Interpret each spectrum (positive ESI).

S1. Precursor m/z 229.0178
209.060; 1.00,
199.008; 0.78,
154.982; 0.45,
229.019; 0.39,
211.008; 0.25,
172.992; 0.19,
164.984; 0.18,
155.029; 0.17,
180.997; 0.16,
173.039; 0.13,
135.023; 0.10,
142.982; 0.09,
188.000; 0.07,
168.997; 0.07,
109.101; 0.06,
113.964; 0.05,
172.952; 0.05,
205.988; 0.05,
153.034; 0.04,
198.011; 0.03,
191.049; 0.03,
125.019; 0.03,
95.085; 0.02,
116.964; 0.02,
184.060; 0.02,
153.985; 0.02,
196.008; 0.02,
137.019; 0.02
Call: Precursor loses H2O to 211.008, CH2O to 199.008. Elutes at 0.7 min.

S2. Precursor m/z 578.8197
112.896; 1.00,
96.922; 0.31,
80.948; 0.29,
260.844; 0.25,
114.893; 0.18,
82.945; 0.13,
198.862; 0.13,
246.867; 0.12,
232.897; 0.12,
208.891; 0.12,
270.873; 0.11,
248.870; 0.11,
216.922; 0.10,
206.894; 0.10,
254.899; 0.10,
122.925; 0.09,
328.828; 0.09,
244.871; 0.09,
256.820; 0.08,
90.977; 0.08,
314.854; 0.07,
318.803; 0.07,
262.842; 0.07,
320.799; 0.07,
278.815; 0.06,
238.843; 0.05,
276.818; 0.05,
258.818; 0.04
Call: Likely inorganic or metal-containing ion. Confidence 0.80. Elutes at 0.6 min.

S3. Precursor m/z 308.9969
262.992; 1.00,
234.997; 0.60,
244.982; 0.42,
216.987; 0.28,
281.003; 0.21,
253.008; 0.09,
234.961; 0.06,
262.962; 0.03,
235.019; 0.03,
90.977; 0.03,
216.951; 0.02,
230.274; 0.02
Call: Precursor loses CO to 281.003, CH2O2 to 262.992, CH2O2 + H2O to 244.982, C2H2O3 to 234.997. Ranked ion formulas (unconfirmed): C7H11NaO10P+ (86% of fragment height); C14H10ClO4S+ (86% of fragment height). The first would be C7H11O10P as [M+Na]+. Under C7H11NaO10P+: fragments: 281.003 C6H11NaO9P+, 262.992 C6H9NaO8P+, 253.008 C5H11NaO8P+, 244.982 C6H7NaO7P+, 234.997 C5H9NaO7P+, 234.961 C4H5NaO8P+, 216.987 C5H7NaO6P+. Elutes at 0.6 min.

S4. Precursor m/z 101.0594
55.055; 1.00 C4H7+ (loss of CH2O2),
57.034; 0.75 C3H5O+ (loss of C2H4O),
101.060; 0.51 C5H9O2+ (precursor),
59.049; 0.41 C3H7O+ (loss of C2H2O),
83.049; 0.26 C5H7O+ (loss of H2O),
83.086; 0.15,
56.050; 0.14,
73.028; 0.12 C3H5O2+ (loss of C2H4),
73.076; 0.10,
60.045; 0.09,
59.061; 0.08,
58.065; 0.07,
55.018; 0.07 C3H3O+ (loss of C2H6O),
85.028; 0.07 C4H5O2+ (loss of CH4),
73.040; 0.07,
83.013; 0.03,
72.044; 0.03,
82.029; 0.03,
82.065; 0.02,
84.045; 0.02,
56.965; 0.02,
57.070; 0.02,
83.024; 0.02,
75.044; 0.01,
58.029; 0.01,
72.081; 0.01,
60.047; 0.01
Call: Likely formula C5H8O2 ([M+H]+, ion C5H9O2+). Confidence 0.84. Elutes at 1.3 min.
Ranked candidates: 3-Hydroxy-2-methyl-[S-(R,R)]-butanoic acid, CC(O)C(C)C(=O)O as [M+H-H2O]+, p=7%; 5-valerolactone, O=C1CCCCO1 as [M+H]+, p=5%; CCC(=O)C(C)=O as [M+H]+, p=4%; Coffee furanone, CC1OCCC1=O as [M+H]+, p=3%; other, p=81%

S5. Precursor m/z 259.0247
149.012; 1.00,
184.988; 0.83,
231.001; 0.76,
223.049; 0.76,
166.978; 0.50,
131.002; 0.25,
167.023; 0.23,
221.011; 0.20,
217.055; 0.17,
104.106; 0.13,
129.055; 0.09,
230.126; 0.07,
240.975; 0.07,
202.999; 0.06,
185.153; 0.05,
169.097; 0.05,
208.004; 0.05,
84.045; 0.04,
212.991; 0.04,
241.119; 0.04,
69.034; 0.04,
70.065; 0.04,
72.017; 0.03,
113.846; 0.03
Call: Likely metal adduct ion. Confidence 0.63. Elutes at 1.4 min.

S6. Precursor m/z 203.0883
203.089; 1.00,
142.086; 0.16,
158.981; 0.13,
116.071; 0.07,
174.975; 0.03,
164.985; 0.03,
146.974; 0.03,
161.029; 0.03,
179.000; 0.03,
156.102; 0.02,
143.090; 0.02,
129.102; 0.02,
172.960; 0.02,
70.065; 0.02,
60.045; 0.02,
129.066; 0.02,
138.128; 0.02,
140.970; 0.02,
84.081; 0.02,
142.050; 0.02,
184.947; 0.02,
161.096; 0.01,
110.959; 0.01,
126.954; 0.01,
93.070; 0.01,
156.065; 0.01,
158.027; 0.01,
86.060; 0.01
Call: Fragments with one fitting formula: 156.065 C7H10NO3+, 142.050 C6H8NO3+, 129.102 C6H13N2O+, 129.066 C5H9N2O2+, 93.070 C7H9+. Elutes at 1.0 min.

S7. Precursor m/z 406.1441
388.134; 1.00 C15H22N3O9+ (loss of H2O),
227.066; 0.40 C9H11N2O5+,
244.092; 0.34 C9H14N3O5+,
129.066; 0.23 C5H9N2O2+,
406.142; 0.18 C15H24N3O10+ (precursor),
370.123; 0.11,
371.108; 0.09 C15H19N2O9+ (loss of H2O + NH3),
181.061; 0.04 C8H9N2O3+,
176.091; 0.04,
84.081; 0.04,
316.114; 0.03,
353.098; 0.03,
70.065; 0.02,
130.050; 0.02,
87.055; 0.02,
84.044; 0.02,
352.112; 0.02,
116.070; 0.02,
86.060; 0.02,
238.071; 0.02,
148.060; 0.02,
273.107; 0.01,
130.086; 0.01
Call: Tentative composition C15H24N3O10+. Confidence 0.83. Elutes at 0.7 min.

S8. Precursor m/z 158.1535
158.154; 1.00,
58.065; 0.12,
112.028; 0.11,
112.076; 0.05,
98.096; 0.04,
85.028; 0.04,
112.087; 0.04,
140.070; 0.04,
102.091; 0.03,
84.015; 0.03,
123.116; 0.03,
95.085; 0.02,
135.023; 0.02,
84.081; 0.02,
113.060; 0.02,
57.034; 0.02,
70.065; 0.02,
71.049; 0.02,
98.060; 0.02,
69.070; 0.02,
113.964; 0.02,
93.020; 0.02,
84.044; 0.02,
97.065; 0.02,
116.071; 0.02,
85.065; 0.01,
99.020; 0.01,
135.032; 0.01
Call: Tentative composition C9H20NO+. Elutes at 0.7 min.

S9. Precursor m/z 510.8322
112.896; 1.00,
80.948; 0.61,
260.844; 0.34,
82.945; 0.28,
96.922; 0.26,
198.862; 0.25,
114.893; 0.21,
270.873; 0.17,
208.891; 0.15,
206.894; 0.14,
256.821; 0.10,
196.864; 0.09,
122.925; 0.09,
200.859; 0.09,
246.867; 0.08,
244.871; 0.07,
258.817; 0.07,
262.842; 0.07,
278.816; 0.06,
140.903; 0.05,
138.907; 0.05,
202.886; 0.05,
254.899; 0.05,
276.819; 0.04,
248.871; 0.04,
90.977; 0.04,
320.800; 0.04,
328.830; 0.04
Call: Likely inorganic or metal-containing ion. Confidence 0.80. Elutes at 0.6 min.

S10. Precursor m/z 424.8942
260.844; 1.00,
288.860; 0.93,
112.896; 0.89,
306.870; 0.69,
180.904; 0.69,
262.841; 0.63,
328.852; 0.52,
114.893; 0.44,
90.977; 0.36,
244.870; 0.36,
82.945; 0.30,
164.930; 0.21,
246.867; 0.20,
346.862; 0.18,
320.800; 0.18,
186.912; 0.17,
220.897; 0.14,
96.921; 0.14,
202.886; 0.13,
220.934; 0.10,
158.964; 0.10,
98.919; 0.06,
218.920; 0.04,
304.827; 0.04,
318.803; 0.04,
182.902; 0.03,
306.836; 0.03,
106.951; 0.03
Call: Likely inorganic or metal-containing ion. This scan alone may not settle the call. Confidence 0.69. Elutes at 0.6 min.

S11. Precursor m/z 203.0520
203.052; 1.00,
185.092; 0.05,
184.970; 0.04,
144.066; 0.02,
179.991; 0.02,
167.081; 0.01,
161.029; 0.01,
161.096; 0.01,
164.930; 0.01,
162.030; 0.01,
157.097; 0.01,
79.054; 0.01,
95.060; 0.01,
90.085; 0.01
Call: Tentative composition C6H12NaO6+. This scan alone may not settle the call. Elutes at 0.6 min.

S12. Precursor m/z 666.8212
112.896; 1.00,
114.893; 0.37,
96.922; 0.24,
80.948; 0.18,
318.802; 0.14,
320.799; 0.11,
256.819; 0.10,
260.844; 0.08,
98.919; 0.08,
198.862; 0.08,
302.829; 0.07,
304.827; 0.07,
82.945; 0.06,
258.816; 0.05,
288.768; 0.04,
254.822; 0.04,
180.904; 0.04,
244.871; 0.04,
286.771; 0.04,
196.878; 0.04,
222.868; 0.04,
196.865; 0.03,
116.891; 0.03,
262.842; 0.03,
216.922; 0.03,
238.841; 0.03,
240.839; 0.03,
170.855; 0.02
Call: Likely inorganic or metal-containing ion. Confidence 0.80. Elutes at 0.6 min.

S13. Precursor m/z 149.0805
112.028; 1.00,
57.034; 0.72 C3H5O+ (loss of C3H8O3),
75.044; 0.55 C3H7O2+ (loss of C3H6O2),
121.033; 0.30,
87.044; 0.20 C4H7O2+ (loss of C2H6O2),
131.070; 0.11 C6H11O3+ (loss of H2O),
103.023; 0.11,
149.081; 0.09 C6H13O4+ (precursor),
84.044; 0.09,
59.049; 0.07 C3H7O+ (loss of C3H6O3),
85.065; 0.06 C5H9O+ (loss of CH2O2 + H2O),
119.070; 0.05 C5H11O3+ (loss of CH2O),
101.060; 0.05 C5H9O2+ (loss of CH4O2),
102.055; 0.04,
108.044; 0.04,
130.050; 0.03,
102.091; 0.03,
112.991; 0.03,
131.002; 0.03,
83.049; 0.02,
88.039; 0.02,
97.023; 0.02,
130.086; 0.02,
88.076; 0.02,
106.028; 0.02,
56.965; 0.02,
93.055; 0.02,
93.070; 0.02
Call: The ion is C6H13O4+. Confidence 1.00. Elutes at 0.7 min.

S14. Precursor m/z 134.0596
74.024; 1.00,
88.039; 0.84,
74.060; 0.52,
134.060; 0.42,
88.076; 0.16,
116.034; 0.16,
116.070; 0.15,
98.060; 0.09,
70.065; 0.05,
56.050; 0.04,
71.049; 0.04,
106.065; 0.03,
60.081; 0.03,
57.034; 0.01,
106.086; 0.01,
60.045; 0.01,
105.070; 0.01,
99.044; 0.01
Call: The ion is C8H8NO+. Much of the strong signal is not assigned to this ion. Elutes at 0.6 min.

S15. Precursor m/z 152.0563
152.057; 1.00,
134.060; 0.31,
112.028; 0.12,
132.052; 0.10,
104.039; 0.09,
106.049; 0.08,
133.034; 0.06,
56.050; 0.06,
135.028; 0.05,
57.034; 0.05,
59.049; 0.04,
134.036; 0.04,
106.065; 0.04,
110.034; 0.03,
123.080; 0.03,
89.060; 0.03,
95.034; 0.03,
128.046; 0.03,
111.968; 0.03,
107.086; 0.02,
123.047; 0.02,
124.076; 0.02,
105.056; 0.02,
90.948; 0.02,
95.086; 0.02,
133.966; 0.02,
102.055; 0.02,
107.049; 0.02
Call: Tentative composition C5H6N5O+. Elutes at 1.0 min.

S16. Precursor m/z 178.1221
178.122; 1.00 C11H16NO+ (precursor),
119.049; 0.27 C8H7O+ (loss of C3H9N),
58.065; 0.13 C3H8N+,
112.028; 0.09,
91.054; 0.05 C7H7+ (loss of C4H9NO),
90.948; 0.04,
164.984; 0.03,
72.937; 0.03,
156.050; 0.03,
105.963; 0.02,
146.974; 0.02,
133.034; 0.02,
149.961; 0.02,
55.935; 0.02,
71.929; 0.01,
160.097; 0.01,
57.034; 0.01,
120.014; 0.01,
59.073; 0.01,
129.971; 0.01,
60.045; 0.01,
131.951; 0.01,
154.968; 0.01,
107.950; 0.01,
132.958; 0.01,
116.070; 0.01,
89.940; 0.01,
161.029; 0.01
Call: Likely formula C11H15NO ([M+H]+, ion C11H16NO+). Confidence 0.88. Elutes at 0.7 min.

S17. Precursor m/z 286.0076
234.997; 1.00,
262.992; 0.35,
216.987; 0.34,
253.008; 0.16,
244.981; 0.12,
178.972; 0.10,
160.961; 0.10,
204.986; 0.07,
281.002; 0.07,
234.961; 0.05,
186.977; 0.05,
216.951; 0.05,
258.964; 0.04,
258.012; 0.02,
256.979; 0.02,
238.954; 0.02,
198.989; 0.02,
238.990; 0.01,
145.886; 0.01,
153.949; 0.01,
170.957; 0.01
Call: Likely metal adduct ion. Confidence 0.54. Elutes at 0.6 min.

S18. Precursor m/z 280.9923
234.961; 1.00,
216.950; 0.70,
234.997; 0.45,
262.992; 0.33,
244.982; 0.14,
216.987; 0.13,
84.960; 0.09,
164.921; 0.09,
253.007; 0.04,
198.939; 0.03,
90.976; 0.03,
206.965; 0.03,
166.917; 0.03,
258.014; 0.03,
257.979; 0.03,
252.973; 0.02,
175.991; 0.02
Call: Likely inorganic or metal-containing ion. Confidence 0.80. Elutes at 0.6 min.

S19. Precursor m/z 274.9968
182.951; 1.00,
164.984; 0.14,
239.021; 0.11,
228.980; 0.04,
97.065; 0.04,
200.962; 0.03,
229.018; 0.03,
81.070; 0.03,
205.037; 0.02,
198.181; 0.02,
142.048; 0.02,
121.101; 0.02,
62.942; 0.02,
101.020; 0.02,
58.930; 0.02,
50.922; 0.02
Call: Likely inorganic or metal-containing ion. Confidence 0.80. Elutes at 0.9 min.

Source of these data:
Organism or sample type: Ceratotherium simum
Instrument: Q Exactive
Method: LC-MS/MS, Q Exactive, DDA
Material: feces
Extract: 50% methanol
Data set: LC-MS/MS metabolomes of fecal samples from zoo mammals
Tags: Feces
MassIVE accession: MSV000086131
